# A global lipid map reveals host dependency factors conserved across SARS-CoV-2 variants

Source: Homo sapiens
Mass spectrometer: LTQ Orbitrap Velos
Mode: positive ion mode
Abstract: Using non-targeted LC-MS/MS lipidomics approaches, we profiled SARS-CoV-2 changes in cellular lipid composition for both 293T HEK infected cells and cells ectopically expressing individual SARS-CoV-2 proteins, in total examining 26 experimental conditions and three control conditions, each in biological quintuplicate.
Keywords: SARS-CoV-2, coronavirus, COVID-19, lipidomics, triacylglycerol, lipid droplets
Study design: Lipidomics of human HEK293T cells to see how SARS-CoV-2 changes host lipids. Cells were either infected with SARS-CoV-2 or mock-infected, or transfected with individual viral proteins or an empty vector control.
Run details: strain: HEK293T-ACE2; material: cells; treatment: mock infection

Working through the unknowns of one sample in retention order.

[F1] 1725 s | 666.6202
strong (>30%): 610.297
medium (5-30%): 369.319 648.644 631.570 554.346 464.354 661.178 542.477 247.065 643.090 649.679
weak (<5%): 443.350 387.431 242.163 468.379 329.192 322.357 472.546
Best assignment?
Ion formula probably C45H80NO2+. A better scan would help confirm this.

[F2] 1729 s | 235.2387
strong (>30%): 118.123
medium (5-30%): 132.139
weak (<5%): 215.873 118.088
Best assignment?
Ion formula probably C12H31N2O2+. Confidence 0.76.
Peak assignments: 118.123 = C6H16NO+; 132.139 = C7H18NO+

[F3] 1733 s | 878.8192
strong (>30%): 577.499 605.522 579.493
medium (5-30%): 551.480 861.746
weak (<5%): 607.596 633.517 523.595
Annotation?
Ion formula probably C55H108NO6+. A better scan would help confirm this. Much of the strong signal is not assigned to this ion.

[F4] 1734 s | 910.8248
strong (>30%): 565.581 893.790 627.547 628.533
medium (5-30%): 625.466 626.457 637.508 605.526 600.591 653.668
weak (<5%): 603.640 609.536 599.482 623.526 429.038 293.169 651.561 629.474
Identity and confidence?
Ion formula probably C59H108NO5+.

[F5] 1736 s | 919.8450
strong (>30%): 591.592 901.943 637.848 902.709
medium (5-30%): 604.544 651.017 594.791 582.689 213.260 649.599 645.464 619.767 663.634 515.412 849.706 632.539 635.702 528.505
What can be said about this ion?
Ion formula probably C57H111N2O6+. Another ion of the same compound would help confirm this.

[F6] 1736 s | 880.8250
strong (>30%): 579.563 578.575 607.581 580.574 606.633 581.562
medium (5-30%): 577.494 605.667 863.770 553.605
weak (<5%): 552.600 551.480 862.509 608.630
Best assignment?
Ion formula probably C55H108NO6+. The selected precursor is its M+2 isotope peak.

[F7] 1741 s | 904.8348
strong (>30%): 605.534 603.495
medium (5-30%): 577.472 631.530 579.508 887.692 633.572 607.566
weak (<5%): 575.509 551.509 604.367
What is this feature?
The ion is C57H110NO6+. A better scan would help confirm this.

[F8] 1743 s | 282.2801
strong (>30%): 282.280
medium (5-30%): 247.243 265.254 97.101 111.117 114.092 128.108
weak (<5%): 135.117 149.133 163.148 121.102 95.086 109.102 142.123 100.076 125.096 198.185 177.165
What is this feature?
Tentatively the lipid FA 18:1 amide (C18H35NO, [M+H]+). Confidence 0.61.
Peak assignments: 95.086 = C7H11+; 97.101 = C7H13+; 100.076 = C5H10NO+; 109.102 = C8H13+; 111.117 = C8H15+; 114.092 = C6H12NO+; 121.102 = C9H13+; 125.096 = C8H13O+; 128.108 = C7H14NO+; 135.117 = C10H15+; 142.123 = C8H16NO+; 149.133 = C11H17+; 198.185 = C12H24NO+ (loss of C6H12); 247.243 = C18H31+ (loss of H2O + NH3); 265.254 = C18H33O+ (loss of NH3); 282.280 = C18H36NO+ precursor

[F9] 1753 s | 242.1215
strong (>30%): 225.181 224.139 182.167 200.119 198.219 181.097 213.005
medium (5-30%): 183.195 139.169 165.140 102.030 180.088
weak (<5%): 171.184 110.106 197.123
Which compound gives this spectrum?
Ion formula probably C12H20NO2S+. A better scan would help confirm this. Much of the strong signal is not assigned to this ion.

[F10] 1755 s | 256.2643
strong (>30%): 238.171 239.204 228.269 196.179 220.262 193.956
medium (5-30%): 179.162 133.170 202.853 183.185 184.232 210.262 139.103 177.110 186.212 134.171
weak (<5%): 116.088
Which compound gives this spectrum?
Ion formula probably C16H34NO+. A better scan would help confirm this. Much of the strong signal is not assigned to this ion.

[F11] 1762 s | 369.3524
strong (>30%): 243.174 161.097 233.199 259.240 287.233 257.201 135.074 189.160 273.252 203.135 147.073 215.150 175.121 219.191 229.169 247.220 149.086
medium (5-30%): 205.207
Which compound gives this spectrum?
Ion formula probably C27H45+. A better scan would help confirm this. Much of the strong signal is not assigned to this ion.

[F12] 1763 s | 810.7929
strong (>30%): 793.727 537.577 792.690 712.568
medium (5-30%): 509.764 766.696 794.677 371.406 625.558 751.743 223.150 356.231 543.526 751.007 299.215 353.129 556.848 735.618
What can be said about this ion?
Ion formula probably C51H104NO5+. A better scan would help confirm this. Much of the strong signal is not assigned to this ion.

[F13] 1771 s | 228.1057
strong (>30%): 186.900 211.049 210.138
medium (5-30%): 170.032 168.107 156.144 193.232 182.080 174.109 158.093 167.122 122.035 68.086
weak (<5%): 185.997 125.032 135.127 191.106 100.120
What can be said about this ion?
Small ions: 158.093 C6H12N3O2+.

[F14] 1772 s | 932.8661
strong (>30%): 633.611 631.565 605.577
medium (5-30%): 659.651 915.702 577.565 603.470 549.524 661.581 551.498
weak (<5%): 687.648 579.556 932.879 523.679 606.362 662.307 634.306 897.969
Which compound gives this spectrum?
The ion is C59H114NO6+.

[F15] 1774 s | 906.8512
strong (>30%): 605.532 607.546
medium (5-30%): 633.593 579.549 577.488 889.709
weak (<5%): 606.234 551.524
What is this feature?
Ion formula probably C57H112NO6+. A better scan would help confirm this.

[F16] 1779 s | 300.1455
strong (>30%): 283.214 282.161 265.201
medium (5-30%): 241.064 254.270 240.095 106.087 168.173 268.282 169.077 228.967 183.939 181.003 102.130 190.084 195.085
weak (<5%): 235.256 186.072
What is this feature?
Small ions: 169.077 C11H9N2+, 106.087 C4H12NO2+.

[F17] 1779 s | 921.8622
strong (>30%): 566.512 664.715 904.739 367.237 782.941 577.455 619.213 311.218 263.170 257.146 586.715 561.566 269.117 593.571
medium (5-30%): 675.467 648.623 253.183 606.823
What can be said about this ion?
Ion formula probably C57H113N2O6+. Another ion of the same compound would help confirm this.

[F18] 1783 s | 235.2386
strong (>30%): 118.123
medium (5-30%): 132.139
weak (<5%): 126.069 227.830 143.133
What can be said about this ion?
The ion is C12H31N2O2+. A better scan would help confirm this. Confidence 0.95.
Peak assignments: 118.123 = C6H16NO+; 132.139 = C7H18NO+

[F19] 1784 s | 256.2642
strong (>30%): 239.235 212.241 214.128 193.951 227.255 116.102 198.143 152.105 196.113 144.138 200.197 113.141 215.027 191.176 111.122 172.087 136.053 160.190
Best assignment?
Ion formula probably C16H34NO+. Much of the strong signal is not assigned to this ion.

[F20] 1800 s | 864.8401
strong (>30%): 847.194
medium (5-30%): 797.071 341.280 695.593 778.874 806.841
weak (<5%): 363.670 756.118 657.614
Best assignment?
Ion formula probably C55H110NO5+. A better scan would help confirm this. Much of the strong signal is not assigned to this ion.

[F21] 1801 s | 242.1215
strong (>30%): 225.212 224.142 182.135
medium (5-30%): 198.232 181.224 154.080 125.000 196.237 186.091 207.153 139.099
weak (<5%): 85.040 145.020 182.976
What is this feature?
Ion formula probably C12H20NO2S+. A better scan would help confirm this. Much of the strong signal is not assigned to this ion.

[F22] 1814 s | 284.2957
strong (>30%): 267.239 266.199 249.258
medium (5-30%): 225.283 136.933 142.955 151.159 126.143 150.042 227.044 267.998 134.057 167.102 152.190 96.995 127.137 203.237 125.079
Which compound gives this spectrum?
Ion formula probably C18H38NO+. Much of the strong signal is not assigned to this ion.

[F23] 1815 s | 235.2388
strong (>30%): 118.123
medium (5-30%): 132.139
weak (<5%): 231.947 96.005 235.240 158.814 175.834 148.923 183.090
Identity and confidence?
Ion formula probably C12H31N2O2+. Confidence 0.86.
Peak assignments: 118.123 = C6H16NO+; 132.139 = C7H18NO+; 235.240 = C12H31N2O2+ precursor

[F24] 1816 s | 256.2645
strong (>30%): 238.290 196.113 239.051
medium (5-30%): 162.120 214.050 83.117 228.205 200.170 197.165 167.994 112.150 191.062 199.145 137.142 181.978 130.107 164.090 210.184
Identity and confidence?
Ion formula probably C16H34NO+. A better scan would help confirm this. Much of the strong signal is not assigned to this ion.

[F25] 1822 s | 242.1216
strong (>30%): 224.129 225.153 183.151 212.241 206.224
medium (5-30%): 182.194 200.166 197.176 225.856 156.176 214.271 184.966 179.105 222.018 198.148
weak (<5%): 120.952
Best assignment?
Ion formula probably C12H20NO2S+. A better scan would help confirm this. Much of the strong signal is not assigned to this ion.
